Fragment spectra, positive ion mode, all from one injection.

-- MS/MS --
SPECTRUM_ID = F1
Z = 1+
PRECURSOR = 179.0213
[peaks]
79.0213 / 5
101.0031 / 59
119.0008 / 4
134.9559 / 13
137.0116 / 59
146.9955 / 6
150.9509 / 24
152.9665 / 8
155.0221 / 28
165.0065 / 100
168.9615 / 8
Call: Ranked ion formulas (unconfirmed): C4H8N2O4P+ (score 0.10, explains 60%). Mass differences fit C2H2O to 137.0116. Observed at 0.3 min.

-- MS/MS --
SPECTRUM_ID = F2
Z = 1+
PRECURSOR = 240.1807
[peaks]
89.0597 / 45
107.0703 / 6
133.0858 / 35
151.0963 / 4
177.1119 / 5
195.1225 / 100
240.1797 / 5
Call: [M+NH4]+ of C10H22O5, probably 3,6,9,12-Tetraoxatetradecan-1-ol, CCOCCOCCOCCOCCO. Likely class: Organooxygen compounds. Observed at 0.5 min.
Ranked candidates for C10H22O5 [M+NH4]+: 3,6,9,12-Tetraoxatetradecan-1-ol, CCOCCOCCOCCOCCO (73%); something else (27%)
Fragment ions: 89.0597 C4H9O2+ (loss of C6H17NO3); 107.0703 C4H11O3+ (*OCCOCCO); 151.0963 C6H15O4+ (*OCCOCCOCCO); 177.1119 C8H17O4+ (loss of C2H9NO); 195.1225 C8H19O5+ (loss of C2H7N); 240.1797 C10H26NO5+ precursor

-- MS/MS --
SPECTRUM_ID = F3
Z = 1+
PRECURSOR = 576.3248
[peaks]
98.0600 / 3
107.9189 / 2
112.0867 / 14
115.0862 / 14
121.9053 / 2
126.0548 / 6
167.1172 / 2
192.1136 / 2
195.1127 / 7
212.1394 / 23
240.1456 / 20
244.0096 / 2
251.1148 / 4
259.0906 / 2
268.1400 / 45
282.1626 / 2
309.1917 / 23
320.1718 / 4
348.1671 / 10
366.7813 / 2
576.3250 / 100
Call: Low-mass fragments fit 115.0862 C5H11N2O+, 112.0867 C5H10N3+. Observed at 0.6 min.

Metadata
Source: Tunicata
Acquired on: Q Exactive
Preparation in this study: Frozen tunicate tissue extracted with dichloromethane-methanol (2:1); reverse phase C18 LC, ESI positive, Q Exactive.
Study design: Didemnid tunicates were collected around Algoa Bay, extracted for untargeted LC-MS/MS. The data were used for feature-based molecular networking and GNPS ion identity networking to explore natural products across tunicate species and sites.
Method: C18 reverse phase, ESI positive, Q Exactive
Strain: Didemnum sp 006 RSA SPN Brightorangecrust
Extract: dichloromethane-methanol (2:1)
Material: tunicate tissue
Dataset: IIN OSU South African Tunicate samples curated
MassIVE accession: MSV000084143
